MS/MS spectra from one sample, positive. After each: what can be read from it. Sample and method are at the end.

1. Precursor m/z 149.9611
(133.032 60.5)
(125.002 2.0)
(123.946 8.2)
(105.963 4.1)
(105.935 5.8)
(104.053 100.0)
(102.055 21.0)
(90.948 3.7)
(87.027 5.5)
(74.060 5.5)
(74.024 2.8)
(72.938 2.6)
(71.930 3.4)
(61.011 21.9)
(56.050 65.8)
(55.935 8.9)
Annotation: No confident formula. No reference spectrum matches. RT 1.5 min.

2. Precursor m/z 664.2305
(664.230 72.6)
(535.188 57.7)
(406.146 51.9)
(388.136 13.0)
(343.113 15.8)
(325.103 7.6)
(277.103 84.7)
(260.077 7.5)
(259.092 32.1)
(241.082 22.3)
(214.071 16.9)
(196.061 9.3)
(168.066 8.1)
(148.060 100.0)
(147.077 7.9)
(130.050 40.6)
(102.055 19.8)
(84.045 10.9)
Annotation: Tentatively NC(CCC(=O)NC(CCC(=O)NC(CCC(=O)O)C(=O)NC(CCC(=O)NC(CCC(=O)O)C(=O)O)C(=O)O)C(=O)O)C(=O)O or a related isomer (C25H37N5O16, [M+H]+). Likely class: Carboxylic acids and derivatives. Confidence 0.52. RT 1.4 min.
Chance of each structure for C25H37N5O16 [M+H]+: gamma-Glu-gamma-Glu-gamma-Glu-gamma-Glu-Glu, NC(CCC(=O)NC(CCC(=O)NC(CCC(=O)NC(CCC(=O)NC(CCC(=O)O)C(=O)O)C(=O)O)C(=O)O)C(=O)O)C(=O)O (0.23); NC(CCC(=O)NC(CCC(=O)O)C(=O)NC(CCC(=O)NC(CCC(=O)NC(CCC(=O)O)C(=O)O)C(=O)O)C(=O)O)C(=O)O (0.06); NC(CCC(=O)NC(CCC(=O)NC(CCC(=O)O)C(=O)NC(CCC(=O)NC(CCC(=O)O)C(=O)O)C(=O)O)C(=O)O)C(=O)O (0.04); NC(CCC(=O)NC(CCC(=O)NC(CCC(=O)O)C(=O)NC(CCC(=O)O)C(=O)NC(CCC(=O)O)C(=O)O)C(=O)O)C(=O)O (0.04); none of these (0.63)
Peak formulas, by exact mass: 84.045 = C4H6NO+; 102.055 = C4H8NO2+; 130.050 = C5H8NO3+; 147.077 = C5H11N2O3+; 148.060 = C5H10NO4+; 168.066 = C8H10NO3+; 196.061 = C9H10NO4+; 214.071 = C9H12NO5+; 241.082 = C10H13N2O5+; 259.092 = C10H15N2O6+; 260.077 = C10H14NO7+; 277.103 = C10H17N2O7+; 325.103 = C14H17N2O7+; 343.113 = C14H19N2O8+; 388.136 = C15H22N3O9+; 406.146 = C15H24N3O10+; 535.188 = C20H31N4O13+; 664.230 = C25H38N5O16+ precursor

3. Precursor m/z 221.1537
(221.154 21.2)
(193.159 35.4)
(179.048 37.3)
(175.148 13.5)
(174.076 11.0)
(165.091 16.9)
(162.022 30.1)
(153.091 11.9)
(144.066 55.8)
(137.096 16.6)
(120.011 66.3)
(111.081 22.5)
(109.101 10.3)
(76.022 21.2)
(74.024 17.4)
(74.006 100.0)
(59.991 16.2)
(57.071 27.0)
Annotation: Tentative composition C14H21O2+. Some main peaks are unassigned, so the spectrum may be mixed. RT 1.5 min.

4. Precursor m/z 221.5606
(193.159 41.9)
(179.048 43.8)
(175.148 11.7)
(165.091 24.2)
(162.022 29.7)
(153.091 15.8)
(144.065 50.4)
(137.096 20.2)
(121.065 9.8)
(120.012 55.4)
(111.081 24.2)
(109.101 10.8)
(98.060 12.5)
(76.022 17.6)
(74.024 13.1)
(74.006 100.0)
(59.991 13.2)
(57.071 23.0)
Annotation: No confident formula. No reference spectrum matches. RT 1.5 min.

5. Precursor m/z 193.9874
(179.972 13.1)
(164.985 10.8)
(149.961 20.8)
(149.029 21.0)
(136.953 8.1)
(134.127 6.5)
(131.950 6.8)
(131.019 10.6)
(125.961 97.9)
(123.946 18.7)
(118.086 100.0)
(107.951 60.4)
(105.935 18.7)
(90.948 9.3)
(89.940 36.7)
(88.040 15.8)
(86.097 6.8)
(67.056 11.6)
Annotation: Likely inorganic or metal-containing ion. Confidence 0.80. RT 1.4 min.

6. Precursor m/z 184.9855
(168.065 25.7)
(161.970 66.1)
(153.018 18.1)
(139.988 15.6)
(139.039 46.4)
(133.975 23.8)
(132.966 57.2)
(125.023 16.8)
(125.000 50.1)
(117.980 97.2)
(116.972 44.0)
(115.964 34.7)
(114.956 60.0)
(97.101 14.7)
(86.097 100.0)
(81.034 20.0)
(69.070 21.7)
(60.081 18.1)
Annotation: Likely inorganic or metal-containing ion. This scan alone may not settle the call. Confidence 0.78. RT 1.5 min.

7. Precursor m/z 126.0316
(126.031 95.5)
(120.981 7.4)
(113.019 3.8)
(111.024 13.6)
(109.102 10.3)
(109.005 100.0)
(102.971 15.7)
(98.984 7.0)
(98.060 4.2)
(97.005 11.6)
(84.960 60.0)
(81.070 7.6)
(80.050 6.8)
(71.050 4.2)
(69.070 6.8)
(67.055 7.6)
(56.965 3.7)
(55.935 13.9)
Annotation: Ion formula C2H9NO3P+; adduct and structure open. RT 1.5 min.

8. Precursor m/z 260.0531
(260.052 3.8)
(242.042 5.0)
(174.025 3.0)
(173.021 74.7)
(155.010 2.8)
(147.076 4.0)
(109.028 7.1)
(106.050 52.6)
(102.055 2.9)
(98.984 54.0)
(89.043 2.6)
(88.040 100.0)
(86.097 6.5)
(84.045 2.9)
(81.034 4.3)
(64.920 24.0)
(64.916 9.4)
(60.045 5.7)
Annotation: Likely glycero-3-phosphoserine, NC(COP(=O)(O)OCC(O)CO)C(=O)O (C6H14NO8P, [M+H]+). Likely class: Glycerophospholipids. Confidence 0.73. RT 1.6 min.
Chance of each structure for C6H14NO8P [M+H]+: glycero-3-phosphoserine, NC(COP(=O)(O)OCC(O)CO)C(=O)O (0.73); NC(COP(=O)(O)OC(CO)CO)C(=O)O (0.05); none of these (0.22)
Peak formulas, by exact mass: 60.045 = C2H6NO+; 81.034 = C5H5O+; 86.097 = C5H12N+; 88.040 = C3H6NO2+; 98.984 = H4O4P+; 106.050 = C3H8NO3+; 109.028 = C6H5O2+; 173.021 = C3H10O6P+; 242.042 = C6H13NO7P+; 260.052 = C6H15NO8P+ precursor

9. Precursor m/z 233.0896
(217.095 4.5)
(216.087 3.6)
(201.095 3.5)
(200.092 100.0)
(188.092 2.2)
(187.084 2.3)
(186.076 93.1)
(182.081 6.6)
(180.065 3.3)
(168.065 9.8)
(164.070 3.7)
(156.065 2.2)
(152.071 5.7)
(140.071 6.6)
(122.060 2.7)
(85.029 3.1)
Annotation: Small ions: 152.071 C8H10NO2+, 140.071 C7H10NO2+. No confident formula. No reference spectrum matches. RT 1.4 min.

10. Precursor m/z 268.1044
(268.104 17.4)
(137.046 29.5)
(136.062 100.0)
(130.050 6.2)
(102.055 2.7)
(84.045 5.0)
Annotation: Likely Adenosine, Nc1ncnc2c1ncn2C1OC(CO)C(O)C1O (C10H13N5O4, [M+H]+). Likely class: Purine nucleosides. Confidence 0.82. RT 1.5 min.
Chance of each structure for C10H13N5O4 [M+H]+: Adenosine, Nc1ncnc2c1ncn2C1OC(CO)C(O)C1O (0.82); none of these (0.18)
Peak formulas, by exact mass: 84.045 = C4H6NO+; 130.050 = C5H8NO3+; 136.062 = C5H6N5+ protonated adenine; 137.046 = C5H5N4O+; 268.104 = C10H14N5O4+ precursor

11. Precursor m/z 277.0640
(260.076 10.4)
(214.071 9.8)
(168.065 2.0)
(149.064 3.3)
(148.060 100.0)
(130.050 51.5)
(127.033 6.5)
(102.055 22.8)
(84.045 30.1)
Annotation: Small ions: 84.045 C4H6NO+. Commonly read as 84.045 (glutamate or glutamine fragment), though other structures fit. No confident formula. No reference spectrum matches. RT 1.5 min.

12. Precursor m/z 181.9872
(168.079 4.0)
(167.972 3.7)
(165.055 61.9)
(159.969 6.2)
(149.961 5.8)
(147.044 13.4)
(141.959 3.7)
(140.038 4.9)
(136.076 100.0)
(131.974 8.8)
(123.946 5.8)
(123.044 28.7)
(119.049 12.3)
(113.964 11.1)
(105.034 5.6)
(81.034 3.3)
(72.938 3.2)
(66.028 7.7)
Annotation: Likely inorganic or metal-containing ion. This scan alone may not settle the call. Confidence 0.78. RT 1.4 min.

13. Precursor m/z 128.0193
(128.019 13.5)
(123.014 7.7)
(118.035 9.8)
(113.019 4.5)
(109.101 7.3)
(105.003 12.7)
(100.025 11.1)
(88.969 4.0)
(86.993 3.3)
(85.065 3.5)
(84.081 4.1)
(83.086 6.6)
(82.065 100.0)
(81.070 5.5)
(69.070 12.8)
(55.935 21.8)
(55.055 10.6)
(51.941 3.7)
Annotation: Losses from the precursor: CO to 100.025. No confident formula. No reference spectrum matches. RT 1.5 min.

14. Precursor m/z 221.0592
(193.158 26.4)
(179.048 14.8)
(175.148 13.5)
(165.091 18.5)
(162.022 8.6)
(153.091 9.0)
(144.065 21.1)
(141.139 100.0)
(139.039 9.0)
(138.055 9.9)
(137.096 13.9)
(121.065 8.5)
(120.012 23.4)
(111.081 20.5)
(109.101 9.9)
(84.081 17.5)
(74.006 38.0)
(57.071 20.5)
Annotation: Losses from the precursor: C2H2O to 179.048. Small ions: 144.065 C6H10NO3+, 137.096 C9H13O+, 111.081 C7H11O+, 109.101 C8H13+, 84.081 C5H10N+, 57.071 C4H9+. Commonly read as 84.081 (lysine or pipecolate immonium), though other structures fit. No confident formula. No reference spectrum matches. RT 1.4 min.

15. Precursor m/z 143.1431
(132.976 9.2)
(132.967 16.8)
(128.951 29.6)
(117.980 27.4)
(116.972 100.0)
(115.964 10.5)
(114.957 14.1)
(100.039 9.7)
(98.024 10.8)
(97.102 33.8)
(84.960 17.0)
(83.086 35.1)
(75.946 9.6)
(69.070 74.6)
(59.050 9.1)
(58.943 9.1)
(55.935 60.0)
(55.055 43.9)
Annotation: Ion C9H19O+, likely [M+H]+ of C9H18O; structure open. Some main peaks are unassigned, so the spectrum may be mixed. RT 1.5 min.

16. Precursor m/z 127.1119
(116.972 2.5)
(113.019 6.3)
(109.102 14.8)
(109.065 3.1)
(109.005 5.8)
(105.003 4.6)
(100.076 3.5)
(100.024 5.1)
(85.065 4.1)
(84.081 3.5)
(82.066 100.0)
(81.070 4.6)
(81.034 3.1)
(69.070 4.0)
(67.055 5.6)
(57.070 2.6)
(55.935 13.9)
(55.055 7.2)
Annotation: Ion C8H15O+, likely [M+H]+ of C8H14O; structure open. Some main peaks are unassigned, so the spectrum may be mixed. RT 1.5 min.

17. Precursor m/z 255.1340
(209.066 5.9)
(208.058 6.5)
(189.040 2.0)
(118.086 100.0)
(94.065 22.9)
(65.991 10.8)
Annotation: Candidate ion formulas, none certain: C12H19N2O4+ (score 0.62, explains 56%). Assuming C12H19N2O4+: fragment formulas: 118.086 C5H12NO2+, 94.065 C6H8N+. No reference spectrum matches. RT 1.4 min.

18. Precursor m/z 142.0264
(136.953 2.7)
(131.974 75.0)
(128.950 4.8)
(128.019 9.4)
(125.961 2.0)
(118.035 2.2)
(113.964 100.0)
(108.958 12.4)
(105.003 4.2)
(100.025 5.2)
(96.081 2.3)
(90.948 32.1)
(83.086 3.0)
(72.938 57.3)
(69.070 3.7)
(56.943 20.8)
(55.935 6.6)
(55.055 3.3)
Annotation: Likely inorganic or metal-containing ion. This scan alone may not settle the call. Confidence 0.78. RT 1.5 min.

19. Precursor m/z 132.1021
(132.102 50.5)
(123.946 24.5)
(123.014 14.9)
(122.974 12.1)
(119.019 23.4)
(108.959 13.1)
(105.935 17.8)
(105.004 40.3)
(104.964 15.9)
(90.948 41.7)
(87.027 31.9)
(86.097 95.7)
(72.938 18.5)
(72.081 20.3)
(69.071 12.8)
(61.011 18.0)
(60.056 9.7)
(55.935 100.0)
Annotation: Ion C6H14NO2+, likely [M+H]+ of C6H13NO2; structure open. Some main peaks are unassigned, so the spectrum may be mixed. RT 1.5 min.

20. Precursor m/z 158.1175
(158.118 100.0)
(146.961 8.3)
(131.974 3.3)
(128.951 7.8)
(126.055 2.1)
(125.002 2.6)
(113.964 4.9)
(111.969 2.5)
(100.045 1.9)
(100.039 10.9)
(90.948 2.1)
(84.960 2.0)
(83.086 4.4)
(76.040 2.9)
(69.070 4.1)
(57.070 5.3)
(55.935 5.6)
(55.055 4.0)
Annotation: Tentative composition C8H16NO2+. RT 1.5 min.

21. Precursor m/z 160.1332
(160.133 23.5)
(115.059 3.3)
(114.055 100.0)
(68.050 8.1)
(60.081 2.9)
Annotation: Tentative composition C8H18NO2+. Some main peaks are unassigned, so the spectrum may be mixed. RT 1.4 min.

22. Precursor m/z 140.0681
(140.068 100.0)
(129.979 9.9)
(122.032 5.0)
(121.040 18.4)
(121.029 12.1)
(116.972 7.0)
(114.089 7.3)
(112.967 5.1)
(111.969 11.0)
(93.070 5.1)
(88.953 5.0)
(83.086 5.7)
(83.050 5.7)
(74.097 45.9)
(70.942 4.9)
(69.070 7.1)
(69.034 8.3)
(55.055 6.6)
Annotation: Tentative composition C5H11NNaO2+. This spectrum alone may not be enough to confirm it. RT 1.5 min.

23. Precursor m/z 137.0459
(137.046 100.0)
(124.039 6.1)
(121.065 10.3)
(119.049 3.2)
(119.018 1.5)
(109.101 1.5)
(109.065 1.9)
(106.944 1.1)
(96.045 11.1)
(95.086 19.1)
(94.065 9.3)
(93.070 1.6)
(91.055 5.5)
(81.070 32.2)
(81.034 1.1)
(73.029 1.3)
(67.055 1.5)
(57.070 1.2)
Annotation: Ion formula C5H5N4O+; adduct and structure open. This scan alone may not settle the call. RT 1.4 min.

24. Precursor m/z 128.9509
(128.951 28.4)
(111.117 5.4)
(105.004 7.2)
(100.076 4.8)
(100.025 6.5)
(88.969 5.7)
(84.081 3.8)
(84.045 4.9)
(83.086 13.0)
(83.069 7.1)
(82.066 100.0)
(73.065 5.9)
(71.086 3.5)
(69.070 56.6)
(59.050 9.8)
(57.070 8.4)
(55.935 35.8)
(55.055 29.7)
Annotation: Tentative composition C2H3Cl2O2+. This spectrum alone may not be enough to confirm it. Some main peaks are unassigned, so the spectrum may be mixed. RT 1.5 min.

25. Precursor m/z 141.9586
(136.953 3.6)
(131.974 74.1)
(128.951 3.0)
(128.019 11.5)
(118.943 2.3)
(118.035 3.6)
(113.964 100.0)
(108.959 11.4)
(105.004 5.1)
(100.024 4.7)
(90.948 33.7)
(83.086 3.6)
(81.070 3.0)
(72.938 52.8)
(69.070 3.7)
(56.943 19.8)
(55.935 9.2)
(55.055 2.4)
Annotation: Likely iron adduct ion: FeC3H4NO2+. Confidence 0.93. RT 1.5 min.

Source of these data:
Sample origin: Pavona decussata
Acquired on: ThermoTM Q-ExactiveTM mass spectrometer
Preparation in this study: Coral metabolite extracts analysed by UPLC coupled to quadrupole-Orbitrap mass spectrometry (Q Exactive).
Material: coral
Study: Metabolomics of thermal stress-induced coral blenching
